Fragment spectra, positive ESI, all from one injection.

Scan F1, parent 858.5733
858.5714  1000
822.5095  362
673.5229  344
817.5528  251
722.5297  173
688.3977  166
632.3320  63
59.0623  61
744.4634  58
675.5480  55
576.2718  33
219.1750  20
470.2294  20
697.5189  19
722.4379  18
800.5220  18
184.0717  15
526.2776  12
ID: Best ion formula, uncertain: C50H76N5O7+. Another ion of the same compound would help confirm this. Retention 304 s.
Peak formulas, by exact mass: 858.5714 C50H76N5O7+ precursor; 800.5220 C48H70N3O7+ loss of C2H6N2; 744.4634 C47H60N4O4+•; 722.5297 C45H72NO6+ loss of C5H4N4O; 688.3977 C40H54N3O7+ loss of C10H22N2; 632.3320 C36H46N3O7+; 576.2718 C32H38N3O7+; 219.1750 C15H23O+; 184.0717 C7H10N3O3+

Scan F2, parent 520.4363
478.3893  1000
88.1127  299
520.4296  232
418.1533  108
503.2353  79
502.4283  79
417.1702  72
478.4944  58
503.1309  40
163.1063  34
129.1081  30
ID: Losses from the precursor: C3H6 to 478.3893. Ranked ion formulas (unconfirmed): C32H58NO4+, score 0.90. If right, neutral C32H57NO4, [M+H]+. If C32H58NO4+: peaks explained: 478.3893 C29H52NO4+, 88.1127 C5H14N+. Retention 305 s.

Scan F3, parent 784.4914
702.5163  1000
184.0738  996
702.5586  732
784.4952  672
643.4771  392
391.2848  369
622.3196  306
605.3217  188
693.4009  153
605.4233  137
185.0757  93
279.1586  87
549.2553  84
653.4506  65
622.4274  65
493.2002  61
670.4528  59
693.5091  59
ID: Best ion formula, uncertain: C45H71NO8P+. Retention 306 s.

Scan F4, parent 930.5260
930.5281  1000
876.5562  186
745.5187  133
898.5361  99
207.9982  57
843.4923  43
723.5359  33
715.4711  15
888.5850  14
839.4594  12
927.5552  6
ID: Best ion formula, uncertain: C52H78NNaO10P+. Another ion of the same compound would help confirm this. Retention 307 s.

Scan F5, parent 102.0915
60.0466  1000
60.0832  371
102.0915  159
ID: Best ion formula, uncertain: C5H12NO+. Much of the strong signal is not assigned to this ion. Retention 308 s.

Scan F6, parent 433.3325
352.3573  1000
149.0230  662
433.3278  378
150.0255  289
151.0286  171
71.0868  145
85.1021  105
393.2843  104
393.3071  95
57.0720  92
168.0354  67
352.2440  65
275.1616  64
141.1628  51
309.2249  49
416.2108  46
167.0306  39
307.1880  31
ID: Likely formula C27H44O4 ([M+H]+, ion C27H45O4+). Much of the strong signal is not assigned to this ion. Retention 308 s.

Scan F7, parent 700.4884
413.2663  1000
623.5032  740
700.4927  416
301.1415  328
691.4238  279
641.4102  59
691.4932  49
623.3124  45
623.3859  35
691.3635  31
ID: Likely the lipid PC 28:0 (C36H72NO8P, [M+Na]+). Another ion of the same compound would help confirm this. Retention 311 s.
Peak formulas, by exact mass: 700.4927 C36H72NNaO8P+ precursor; 623.5032 C34H72O7P+ loss of C2NNaO; 413.2663 C19H42O7P+

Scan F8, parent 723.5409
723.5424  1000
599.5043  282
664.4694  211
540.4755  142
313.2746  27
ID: Likely formula C39H77N2O6P ([M+Na]+, ion C39H77N2NaO6P+). Class: Sphingolipids. Retention 313 s.
Peak formulas, by exact mass: 723.5424 C39H77N2NaO6P+ precursor; 664.4694 C36H68NNaO6P+ loss of C3H9N

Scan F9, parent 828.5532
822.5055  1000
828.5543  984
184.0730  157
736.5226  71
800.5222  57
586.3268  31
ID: Best ion formula, uncertain: C48H79NO8P+. This scan alone may not settle the call. Retention 317 s.

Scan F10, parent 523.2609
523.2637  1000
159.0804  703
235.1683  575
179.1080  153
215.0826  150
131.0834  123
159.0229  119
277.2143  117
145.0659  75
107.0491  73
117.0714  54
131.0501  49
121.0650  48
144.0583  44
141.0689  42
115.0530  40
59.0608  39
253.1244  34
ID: Small ions: 121.0650 C8H9O+, 59.0608 C2H7N2+. Retention 318 s.

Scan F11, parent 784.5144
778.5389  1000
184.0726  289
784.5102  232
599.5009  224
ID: Composition C42H75NO10P+; not identified further. Much of the strong signal is not assigned to this ion. Retention 319 s.

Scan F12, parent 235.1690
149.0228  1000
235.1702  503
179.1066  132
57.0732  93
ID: Likely formula C15H22O2 ([M+H]+, ion C15H23O2+). Much of the strong signal is not assigned to this ion. Retention 321 s.

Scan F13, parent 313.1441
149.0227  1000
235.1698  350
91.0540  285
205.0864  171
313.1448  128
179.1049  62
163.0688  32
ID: [M+H]+ of C19H20O4; probably Benzyl butyl phthalate, CCCCOC(=O)c1ccccc1C(=O)OCc1ccccc1 or a near isomer. Class: Benzene and substituted derivatives. Retention 321 s.
Peak formulas, by exact mass: 313.1448 C19H21O4+ precursor; 205.0864 C12H13O3+ loss of C7H8O; 149.0227 C8H5O3+ loss of C11H16O; 91.0540 C7H7+
Chance of each structure for C19H20O4 [M+H]+: Benzyl butyl phthalate, CCCCOC(=O)c1ccccc1C(=O)OCc1ccccc1, p=43%; other, p=57%

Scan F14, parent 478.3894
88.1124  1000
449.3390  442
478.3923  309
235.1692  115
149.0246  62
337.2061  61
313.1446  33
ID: Best ion formula, uncertain: C29H52NO4+. This scan alone may not settle the call. Retention 321 s.
Peak formulas, by exact mass: 478.3923 C29H52NO4+ precursor; 235.1692 C15H23O2+; 88.1124 C5H14N+

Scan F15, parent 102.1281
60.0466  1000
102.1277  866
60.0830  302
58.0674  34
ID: Best ion formula, uncertain: C6H16N+. Much of the strong signal is not assigned to this ion. Retention 323 s.

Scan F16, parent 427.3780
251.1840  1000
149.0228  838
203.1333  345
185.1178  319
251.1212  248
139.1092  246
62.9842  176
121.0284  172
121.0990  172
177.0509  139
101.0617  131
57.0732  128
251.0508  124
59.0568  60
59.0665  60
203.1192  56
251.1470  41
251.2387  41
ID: Best ion formula, uncertain: C26H51O4+. This scan alone may not settle the call. Much of the strong signal is not assigned to this ion. Retention 326 s.

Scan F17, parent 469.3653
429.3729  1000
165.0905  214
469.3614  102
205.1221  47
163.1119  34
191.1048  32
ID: Likely formula C29H50O3 ([M+Na]+, ion C29H50NaO3+). Retention 326 s.
Peak formulas, by exact mass: 469.3614 C29H50NaO3+ precursor; 429.3729 C29H49O2+ loss of HNaO; 205.1221 C13H17O2+; 165.0905 C10H13O2+
Chance of each structure for C29H50O3 [M+Na]+: Cc1c(O)c(C)c2c(c1CO)OC(C)(CCCC(C)CCCC(C)CCCC(C)C)CC2, p=15%; 13-hydroxy-alpha-tocopherol, Cc1c(C)c2c(c(C)c1O)CCC(C)(CCCC(C)CCCC(C)CCCC(C)CO)O2, p=10%; Tocopherylquinone, CC1=C(C)C(=O)C(CCC(C)(O)CCCC(C)CCCC(C)CCCC(C)C)=C(C)C1=O, p=9%; Cc1c(C)c2c(c(C)c1O)CCC(C)(CCCC(C)CCCC(C)CCCC(C)(C)O)O2, p=7%; other, p=59%

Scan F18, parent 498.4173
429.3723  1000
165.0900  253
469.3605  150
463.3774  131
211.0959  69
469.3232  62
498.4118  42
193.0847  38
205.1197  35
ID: Best ion formula, uncertain: C29H56NO5+. Retention 326 s.

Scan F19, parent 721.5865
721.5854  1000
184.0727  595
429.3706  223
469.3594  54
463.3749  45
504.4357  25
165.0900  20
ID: Best ion formula, uncertain: C39H82N2O7P+. Retention 327 s.
Peak formulas, by exact mass: 721.5854 C39H82N2O7P+ precursor; 429.3706 C24H49N2O4+; 184.0727 C5H15NO4P+

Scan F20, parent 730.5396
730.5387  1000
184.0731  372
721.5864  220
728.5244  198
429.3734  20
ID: Likely formula C40H76NO8P ([M+H]+, ion C40H77NO8P+). Retention 327 s.

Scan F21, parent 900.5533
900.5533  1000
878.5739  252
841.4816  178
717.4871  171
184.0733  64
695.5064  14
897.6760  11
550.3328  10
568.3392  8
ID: Best ion formula, uncertain: C52H80NNaO8P+. Retention 327 s.
Peak formulas, by exact mass: 900.5533 C52H80NNaO8P+ precursor; 841.4816 C49H71NaO8P+ loss of C3H9N

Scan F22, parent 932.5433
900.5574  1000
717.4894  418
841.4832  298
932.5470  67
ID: Composition C52H80NNaO10P+; not identified further. Another ion of the same compound would help confirm this. Retention 327 s.

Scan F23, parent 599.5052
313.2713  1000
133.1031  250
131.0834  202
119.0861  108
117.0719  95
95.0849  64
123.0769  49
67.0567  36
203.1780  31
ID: Small ions: 119.0861 C9H11+, 95.0849 C7H11+. Retention 328 s.

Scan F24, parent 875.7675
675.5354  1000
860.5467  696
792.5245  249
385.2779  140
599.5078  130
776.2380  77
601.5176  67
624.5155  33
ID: A weak lead: HexCer 44:0;O3, C50H99NO9, [M+NH4]+. Retention 329 s.
Peak formulas, by exact mass: 675.5354 C38H75O9+; 601.5176 C34H69N2O6+

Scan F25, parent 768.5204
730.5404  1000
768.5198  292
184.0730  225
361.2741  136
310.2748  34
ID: Best ion formula, uncertain: C42H75NO9P+. This scan alone may not settle the call. Much of the strong signal is not assigned to this ion. Retention 336 s.

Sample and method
Sample origin: Mus musculus
Material: retinal tissue
Method: QTOF positive mode
Time: 1 year old
Sex: male
Dataset: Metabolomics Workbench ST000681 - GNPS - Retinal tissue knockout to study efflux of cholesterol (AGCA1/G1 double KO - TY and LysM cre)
